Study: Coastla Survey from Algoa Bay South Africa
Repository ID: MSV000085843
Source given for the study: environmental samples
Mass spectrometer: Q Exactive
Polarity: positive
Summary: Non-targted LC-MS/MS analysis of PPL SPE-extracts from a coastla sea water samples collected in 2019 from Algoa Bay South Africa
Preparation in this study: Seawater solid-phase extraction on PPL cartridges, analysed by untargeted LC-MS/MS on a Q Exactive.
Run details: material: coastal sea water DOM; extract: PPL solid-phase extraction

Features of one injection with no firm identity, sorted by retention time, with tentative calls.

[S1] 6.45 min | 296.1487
{143.0853, 4}; {147.0801, 4}; {156.0930, 5}
{159.1165, 24} (C12H15+ (loss of C3H7NO5)); {161.0958, 4} (C11H13O+ (loss of C4H9NO4)); {169.1008, 3}
{171.1164, 21} (C13H15+ (loss of C2H7NO5)); {173.0957, 6} (C12H13O+ (loss of C3H9NO4)); {174.1036, 5}
{187.1114, 16} (C13H15O+ (loss of C2H7NO4)); {189.1270, 67} (C13H17O+ (loss of C2H5NO4)); {197.0957, 4} (C14H13O+ (loss of CH9NO4))
{199.1108, 7}; {215.1062, 44} (C14H15O2+ (loss of CH7NO3)); {233.1167, 24} (C14H17O3+ (loss of CH5NO2))
{243.1010, 15} (C15H15O3+ (loss of 2 H2O + NH3)); {261.1116, 51} (C15H17O4+ (loss of H2O + NH3)); {279.1221, 100}
Likely formula C15H18O5 ([M+NH4]+, ion C15H22NO5+). Estimated probability 1.00.

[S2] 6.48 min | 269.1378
{81.0704, 4} (C6H9+ (loss of C8H12O5)); {93.0704, 4} (C7H9+ (loss of C7H12O5)); {97.0652, 6} (C6H9O+ (loss of C8H12O4))
{109.0650, 4} (C7H9O+ (loss of C7H12O4)); {111.0808, 4} (C7H11O+ (loss of C7H10O4)); {123.0443, 4} (C7H7O2+ (loss of C7H14O3))
{127.0754, 13} (C7H11O2+ (loss of C7H10O3)); {135.1169, 6} (C10H15+ (loss of C4H6O5)); {139.0752, 7} (C8H11O2+ (loss of C6H10O3))
{149.0598, 8} (C9H9O2+ (loss of C5H12O3)); {151.0390, 10} (C8H7O3+ (loss of C6H14O2)); {167.0702, 36} (C9H11O3+ (loss of C5H10O2))
{177.1270, 4} (C12H17O+ (loss of C2H4O4)); {179.0705, 5} (C10H11O3+ (loss of C4H10O2)); {185.0810, 7} (C9H13O4+ (loss of C5H8O))
{197.0806, 9} (C10H13O4+ (loss of C4H8O)); {205.1221, 15} (C13H17O2+ (loss of CH2O2 + H2O)); {207.1376, 8} (C13H19O2+ (loss of CH2O3))
{223.1323, 28} (C13H19O3+ (loss of CH2O2)); {233.1171, 9} (C14H17O3+ (loss of 2 H2O)); {251.1274, 66} (C14H19O4+ (loss of H2O))
{269.1378, 100} (C14H21O5+ (precursor))
Likely formula C14H20O5 ([M+H]+, ion C14H21O5+). Estimated probability 0.86.

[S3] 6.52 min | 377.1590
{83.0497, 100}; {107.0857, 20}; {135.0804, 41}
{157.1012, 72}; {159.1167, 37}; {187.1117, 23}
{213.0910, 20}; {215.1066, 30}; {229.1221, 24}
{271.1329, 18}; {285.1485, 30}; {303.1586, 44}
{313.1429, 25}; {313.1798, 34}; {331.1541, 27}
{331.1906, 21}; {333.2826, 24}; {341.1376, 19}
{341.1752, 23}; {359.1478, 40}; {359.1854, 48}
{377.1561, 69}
Mass differences fit CH2O2 to 331.1541, CH2O2 + H2O to 313.1429, C2H2O3 to 303.1586, C6H10O5 to 215.1066. Small ions: 159.1167 C12H15+, 157.1012 C12H13+, 107.0857 C8H11+, 83.0497 C5H7O+. No confident formula. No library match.

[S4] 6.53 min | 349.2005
{95.0859, 27} (C7H11+); {107.0858, 27} (C8H11+); {119.0858, 26} (C9H11+)
{121.1013, 23} (C9H13+); {123.0805, 29} (C8H11O+); {159.1165, 30} (C12H15+ (loss of C8H14O5))
{171.1167, 25} (C13H15+ (loss of C7H14O5)); {187.1114, 25} (C13H15O+ (loss of C7H14O4)); {215.1429, 25} (C15H19O+ (loss of C5H10O4))
{243.1385, 35} (C16H19O2+ (loss of C4H10O3)); {243.1738, 24} (C17H23O+ (loss of C3H6O4)); {257.1538, 27} (C17H21O2+ (loss of C3H8O3))
{267.1736, 26}; {285.1484, 45} (C18H21O3+ (loss of C2H8O2)); {285.1848, 55} (C19H25O2+ (loss of CH2O2 + H2O))
{303.1590, 44} (C18H23O4+ (loss of C2H6O)); {303.1955, 27} (C19H27O3+ (loss of CH2O2)); {313.1432, 28}
{313.1796, 54} (C20H25O3+ (loss of 2 H2O)); {331.1532, 58}; {331.1904, 68} (C20H27O4+ (loss of H2O))
{349.2003, 100} (C20H29O5+ (precursor))
Likely formula C20H28O5 ([M+H]+, ion C20H29O5+). Estimated probability 0.87.

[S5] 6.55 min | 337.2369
{95.0860, 37} (C7H11+); {107.0858, 42} (C8H11+); {109.1014, 32} (C8H13+)
{111.0807, 58} (C7H11O+); {119.0858, 39} (C9H11+); {121.1013, 52} (C9H13+)
{125.0963, 28} (C8H13O+); {133.1012, 44}; {135.1167, 29} (C10H15+)
{145.1011, 32}; {149.0962, 36} (C10H13O+ (loss of C10H20O3)); {159.1168, 37} (C12H15+ (loss of C8H18O4))
{161.0961, 33} (C11H13O+ (loss of C9H20O3)); {161.1325, 32} (C12H17+ (loss of C8H16O4)); {163.1119, 30} (C11H15O+ (loss of C9H18O3))
{173.1325, 36} (C13H17+ (loss of C7H16O4)); {203.1429, 45} (C14H19O+ (loss of C6H14O3)); {283.2053, 43} (C20H27O+ (loss of 3 H2O))
{301.2152, 70}; {319.1527, 31}; {319.2259, 59}
{337.2365, 100} (C20H33O4+ (precursor))
Composition C20H33O4+; not identified further. Estimated probability 1.00.

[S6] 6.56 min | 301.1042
{95.0860, 7} (C7H11+); {107.0858, 7} (C8H11+ (loss of C7H7NaO5)); {121.1013, 7} (C9H13+ (loss of C6H5NaO5))
{133.1011, 7}; {145.1009, 6}; {149.0959, 10} (C10H13O+ (loss of C5H5NaO4))
{157.1011, 6} (C12H13+ (loss of C3H5NaO5)); {159.1166, 8} (C12H15+ (loss of C3H3NaO5)); {171.1165, 8} (C13H15+ (loss of C2H3NaO5))
{173.1321, 6} (C13H17+ (loss of C2HNaO5)); {175.1114, 12} (C12H15O+ (loss of C3H3NaO4)); {183.1168, 7} (C14H15+ (loss of CH3NaO5))
{185.1321, 7}; {199.1477, 7}; {213.1274, 6}
{227.1427, 7}; {241.1942, 8}; {255.1370, 8}
{255.1740, 7}; {283.1334, 8}; {283.2042, 15}
{301.1049, 100} (C15H18NaO5+ (precursor))
Composition C15H18NaO5+; not identified further. This ion alone may not settle the call. Estimated probability 0.97.

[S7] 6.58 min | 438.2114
{203.1067, 17} (C13H15O2+); {255.1372, 18}; {269.1533, 17} (C18H21O2+ (loss of C4H11NO6))
{297.1486, 27} (C19H21O3+ (loss of C3H11NO5)); {311.1638, 21} (C20H23O3+ (loss of C2H9NO5)); {315.1591, 22} (C19H23O4+ (loss of C3H9NO4))
{329.1748, 27} (C20H25O4+ (loss of C2H7NO4)); {339.1585, 28} (C21H23O4+ (loss of CH9NO4)); {339.1956, 18}
{343.1533, 20}; {357.1690, 62}; {357.2071, 24}
{361.1639, 18}; {367.1919, 20}; {375.1795, 49}
{385.1607, 55}; {385.2073, 30}; {403.1715, 100}
{403.2137, 39}; {421.1416, 17}; {421.1860, 55} (C22H29O8+ (loss of NH3))
{438.2080, 27} (C22H32NO8+ (precursor))
Likely formula C22H28O8 ([M+NH4]+, ion C22H32NO8+). Estimated probability 0.94.

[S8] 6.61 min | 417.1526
{93.0704, 8} (C7H9+); {95.0862, 9} (C7H11+); {105.0703, 10} (C8H9+)
{107.0858, 11} (C8H11+); {109.0653, 9} (C7H9O+); {119.0859, 10} (C9H11+)
{123.0804, 10} (C8H11O+); {135.0805, 12}; {145.1011, 8}
{159.1165, 8} (C12H15+); {173.0952, 8}; {187.1124, 8} (C13H15O+)
{301.1046, 28} (C15H18NaO5+ (loss of C5H8O3)); {311.1638, 12}; {325.1793, 9}
{335.1642, 9}; {353.1743, 18}; {371.1849, 12}
{381.1673, 12}; {381.2105, 8}; {399.1782, 30}
{417.1505, 100} (C20H26NaO8+ (precursor))
Best ion formula, uncertain: C20H26NaO8+. This ion alone may not settle the call. Estimated probability 0.70.

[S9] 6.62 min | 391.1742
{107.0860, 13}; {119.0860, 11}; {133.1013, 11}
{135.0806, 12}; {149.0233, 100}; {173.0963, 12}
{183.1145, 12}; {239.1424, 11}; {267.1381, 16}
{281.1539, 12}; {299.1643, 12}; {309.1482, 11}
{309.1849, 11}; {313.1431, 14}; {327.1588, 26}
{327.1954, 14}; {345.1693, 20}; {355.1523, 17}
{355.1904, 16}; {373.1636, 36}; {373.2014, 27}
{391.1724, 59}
Mass differences fit CH2O2 to 345.1693, CH2O2 + H2O to 327.1588. Small ions: 149.0233 C8H5O3+, 119.0860 C9H11+, 107.0860 C8H11+. No confident formula. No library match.

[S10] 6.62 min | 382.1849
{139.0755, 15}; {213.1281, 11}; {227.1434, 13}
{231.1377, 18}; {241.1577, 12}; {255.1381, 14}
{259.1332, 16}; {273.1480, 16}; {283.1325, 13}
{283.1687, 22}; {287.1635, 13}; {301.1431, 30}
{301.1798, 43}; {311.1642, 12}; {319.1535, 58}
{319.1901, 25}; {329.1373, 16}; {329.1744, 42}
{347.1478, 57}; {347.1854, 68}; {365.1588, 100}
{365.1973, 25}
Likely formula C19H24O7 ([M+NH4]+, ion C19H28NO7+).

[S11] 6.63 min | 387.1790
{95.0858, 5} (C7H11+); {107.0857, 6} (C8H11+); {109.0651, 5} (C7H9O+)
{119.0858, 7} (C9H11+); {123.0805, 6} (C8H11O+); {133.1014, 6}
{159.1168, 5} (C12H15+); {267.1377, 5} (C18H19O2+ (loss of C4H8O4)); {281.1533, 8} (C19H21O2+ (loss of C3H6O4))
{295.1692, 8} (C20H23O2+ (loss of C2H4O4)); {299.1643, 6} (C19H23O3+ (loss of C3H4O3)); {309.1479, 7}
{323.1640, 11} (C21H23O3+ (loss of CH2O2 + H2O)); {323.2015, 5}; {327.1594, 6} (C20H23O4+ (loss of C2H4O2))
{341.1374, 6}; {341.1747, 14} (C21H25O4+ (loss of CH2O2)); {351.1587, 10} (C22H23O4+ (loss of 2 H2O))
{369.1314, 8}; {369.1701, 22} (C22H25O5+ (loss of H2O)); {369.2142, 8}
{387.1788, 100} (C22H27O6+ (precursor))
Composition C22H27O6+; not identified further. This scan alone may not settle the call. Estimated probability 0.96.

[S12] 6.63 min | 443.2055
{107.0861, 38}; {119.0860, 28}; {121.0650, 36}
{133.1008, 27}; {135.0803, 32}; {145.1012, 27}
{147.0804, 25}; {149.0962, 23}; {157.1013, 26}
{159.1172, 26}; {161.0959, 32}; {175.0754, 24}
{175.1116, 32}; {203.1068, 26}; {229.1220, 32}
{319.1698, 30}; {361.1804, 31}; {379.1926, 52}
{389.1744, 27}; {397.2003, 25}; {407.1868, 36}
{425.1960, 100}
Mass differences fit H2O to 425.1960, 2 H2O to 407.1868, CH2O2 to 397.2003, 3 H2O to 389.1744. Small ions: 161.0959 C11H13O+, 159.1172 C12H15+, 157.1013 C12H13+, 149.0962 C10H13O+, 147.0804 C10H11O+, 121.0650 C8H9O+, 119.0860 C9H11+, 107.0861 C8H11+. No confident formula. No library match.

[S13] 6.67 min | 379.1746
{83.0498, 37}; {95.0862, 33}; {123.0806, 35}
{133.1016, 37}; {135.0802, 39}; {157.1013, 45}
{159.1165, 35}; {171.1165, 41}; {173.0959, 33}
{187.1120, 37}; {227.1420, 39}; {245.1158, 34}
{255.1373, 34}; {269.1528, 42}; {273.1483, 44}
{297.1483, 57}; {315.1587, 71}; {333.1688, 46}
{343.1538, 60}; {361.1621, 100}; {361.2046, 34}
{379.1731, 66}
Mass differences fit 2 H2O to 343.1538, CH2O2 + H2O to 315.1587. Small ions: 173.0959 C12H13O+, 157.1013 C12H13+, 123.0806 C8H11O+, 95.0862 C7H11+. No confident formula. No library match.

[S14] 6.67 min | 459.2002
{95.0860, 19} (C7H11+); {105.0703, 18} (C8H9+); {107.0856, 22} (C8H11+)
{119.0855, 25} (C9H11+); {121.1013, 20} (C9H13+); {123.0807, 18} (C8H11O+)
{133.1015, 20}; {135.0805, 20}; {145.1008, 24}
{147.0804, 17} (C10H11O+); {161.0963, 20} (C11H13O+); {173.0962, 19} (C12H13O+)
{175.1120, 22} (C12H15O+); {177.0904, 21} (C11H13O2+); {185.0965, 18} (C13H13O+)
{189.0915, 19} (C12H13O2+); {395.1786, 25}; {413.1922, 20}
{423.1715, 22}; {441.1826, 26}; {441.2306, 25}
{459.2018, 100} (C25H31O8+ (precursor))
Best ion formula, uncertain: C25H31O8+. Estimated probability 0.79.

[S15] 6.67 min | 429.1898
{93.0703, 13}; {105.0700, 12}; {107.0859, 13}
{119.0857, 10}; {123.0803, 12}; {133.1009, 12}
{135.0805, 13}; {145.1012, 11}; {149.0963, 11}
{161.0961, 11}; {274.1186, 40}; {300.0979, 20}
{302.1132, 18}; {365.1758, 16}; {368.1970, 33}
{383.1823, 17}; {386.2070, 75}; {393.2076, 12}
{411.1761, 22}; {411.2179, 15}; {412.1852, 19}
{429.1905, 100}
Best ion formula, uncertain: C24H29O7+.

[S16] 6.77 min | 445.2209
{81.0705, 32} (C6H9+); {93.0704, 36} (C7H9+); {105.0705, 32} (C8H9+)
{119.0859, 43} (C9H11+); {123.0807, 35} (C8H11O+); {133.1014, 36}
{135.0802, 41}; {145.1014, 37}; {147.0810, 36} (C10H11O+)
{149.0963, 35} (C10H13O+); {157.1014, 32} (C12H13+); {159.0808, 31} (C11H11O+)
{159.1172, 35} (C12H15+); {161.0959, 40} (C11H13O+); {173.0961, 43} (C12H13O+)
{175.1121, 33} (C12H15O+); {363.1952, 32} (C24H27O3+ (loss of CH6O4)); {381.2088, 46}
{399.1759, 38}; {409.2050, 56}; {427.1703, 61}
{427.2183, 100}
Likely formula C25H32O7 ([M+H]+, ion C25H33O7+). Estimated probability 0.80.

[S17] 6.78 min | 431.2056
{107.0856, 18} (C8H11+); {119.0854, 23} (C9H11+); {121.1012, 22} (C9H13+)
{123.0805, 19} (C8H11O+); {133.1011, 21}; {135.0803, 21}
{145.1011, 21}; {157.1013, 18} (C12H13+); {161.0962, 20} (C11H13O+)
{173.0960, 21} (C12H13O+); {175.1118, 18} (C12H15O+); {187.1113, 18} (C13H15O+)
{251.1797, 18} (C19H23+ (loss of C5H8O7)); {252.1827, 24}; {269.1889, 20}
{270.1931, 50}; {367.1902, 27} (C23H27O4+ (loss of CH2O2 + H2O)); {385.2008, 24} (C23H29O5+ (loss of CH2O2))
{395.1816, 28}; {413.1979, 49}; {413.3210, 34}
{431.2076, 100} (C24H31O7+ (precursor))
Likely formula C24H30O7 ([M+H]+, ion C24H31O7+). Estimated probability 0.73.

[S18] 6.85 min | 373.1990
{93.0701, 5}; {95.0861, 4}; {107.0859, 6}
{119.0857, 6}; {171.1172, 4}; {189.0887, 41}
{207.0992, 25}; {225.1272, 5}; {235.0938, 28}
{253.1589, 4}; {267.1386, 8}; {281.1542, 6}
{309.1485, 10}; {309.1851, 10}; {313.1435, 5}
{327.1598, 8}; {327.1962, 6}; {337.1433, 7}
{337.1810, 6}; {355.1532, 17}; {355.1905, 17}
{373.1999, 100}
Mass differences fit H2O to 355.1905, CH2O2 + H2O to 309.1851. Small ions: 171.1172 C13H15+, 119.0857 C9H11+, 107.0859 C8H11+, 95.0861 C7H11+, 93.0701 C7H9+. No confident formula. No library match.

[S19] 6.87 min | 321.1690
{95.0859, 14} (C7H11+); {97.0653, 13} (C6H9O+); {107.0858, 15} (C8H11+)
{119.0856, 15} (C9H11+); {121.1011, 15} (C9H13+); {123.0806, 14} (C8H11O+ (loss of C10H14O4))
{133.1009, 13}; {145.1010, 13}; {159.1164, 14} (C12H15+ (loss of C6H10O5))
{165.0909, 36} (C10H13O2+ (loss of C8H12O3)); {169.0860, 50} (C9H13O3+ (loss of C9H12O2)); {173.0959, 13} (C12H13O+ (loss of C6H12O4))
{187.1114, 12} (C13H15O+ (loss of C5H10O4)); {215.1428, 17} (C15H19O+ (loss of C3H6O4)); {229.1591, 14} (C16H21O+ (loss of C2H4O4))
{243.1376, 14} (C16H19O2+ (loss of C2H6O3)); {257.1542, 30} (C17H21O2+ (loss of CH2O2 + H2O)); {261.1492, 21} (C16H21O3+ (loss of C2H4O2))
{275.1638, 45} (C17H23O3+ (loss of CH2O2)); {285.1489, 17} (C18H21O3+ (loss of 2 H2O)); {303.1576, 100}
{321.1691, 81} (C18H25O5+ (precursor))
Likely formula C18H24O5 ([M+H]+, ion C18H25O5+). Estimated probability 0.72.

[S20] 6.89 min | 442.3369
{99.0810, 5} (C6H11O+); {101.0964, 4}; {115.0757, 8} (C6H11O2+)
{117.0912, 100} (C6H13O2+); {175.1328, 37} (C9H19O3+); {233.1744, 14} (C12H25O4+)
{251.1851, 6} (C12H27O5+ (loss of C9H21NO3)); {425.3101, 10}
Likely PPG (7), CC(O)COC(C)COC(C)COC(C)COC(C)COC(C)COC(C)CO (C21H44O8, [M+NH4]+). Likely class: Organooxygen compounds. Estimated probability 0.74.
Possible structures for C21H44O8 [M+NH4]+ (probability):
  PPG (7), CC(O)COC(C)COC(C)COC(C)COC(C)COC(C)COC(C)CO (0.74)
  CC(O)COCC(C)OCC(C)OCC(C)OCC(C)OCC(C)OCC(C)O (0.04)
  none of these (0.22)

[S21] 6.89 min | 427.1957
{97.0652, 17} (C6H9O+); {99.0444, 37} (C5H7O2+); {119.0859, 10} (C9H11+)
{121.1013, 16} (C9H13+); {133.1012, 10}; {135.0804, 15}
{137.0959, 10} (C9H13O+); {147.1168, 16} (C11H15+); {149.0963, 13} (C10H13O+)
{153.0914, 11} (C9H13O2+); {161.0959, 11} (C11H13O+); {163.1116, 10} (C11H15O+)
{177.1268, 15} (C12H17O+); {187.1120, 15} (C13H15O+); {205.1222, 17} (C13H17O2+)
{223.1312, 15}; {233.1167, 21} (C14H17O3+ (loss of C7H14O6)); {321.1699, 13} (C18H25O5+ (loss of C3H6O4))
{349.1681, 14}; {363.1828, 26}; {381.1913, 100} (C20H29O7+ (loss of CH2O2))
{409.2074, 13}
Best ion formula, uncertain: C21H31O9+. Estimated probability 0.82.

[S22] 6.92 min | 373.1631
{93.0704, 7} (C7H9+); {107.0860, 9} (C8H11+); {109.0651, 8} (C7H9O+)
{119.0859, 8} (C9H11+); {135.0803, 8}; {157.1011, 7} (C12H13+)
{161.0957, 8} (C11H13O+); {211.1120, 7} (C15H15O+ (loss of C4H11NaO5)); {253.1224, 9} (C17H17O2+ (loss of C2H9NaO4))
{267.1382, 9} (C18H19O2+ (loss of CH7NaO4)); {281.1543, 8} (C19H21O2+ (loss of H5NaO4)); {295.1704, 7}
{309.1476, 11}; {309.1846, 15}; {313.1436, 12} (C19H21O4+ (loss of H5NaO2))
{327.1594, 18}; {327.1957, 12}; {337.1430, 11}
{337.1810, 11}; {355.1532, 32} (C19H24NaO5+ (loss of H2O)); {355.1903, 29}
{373.1619, 100} (C19H26NaO6+ (precursor))
Best ion formula, uncertain: C19H26NaO6+. Estimated probability 0.77.
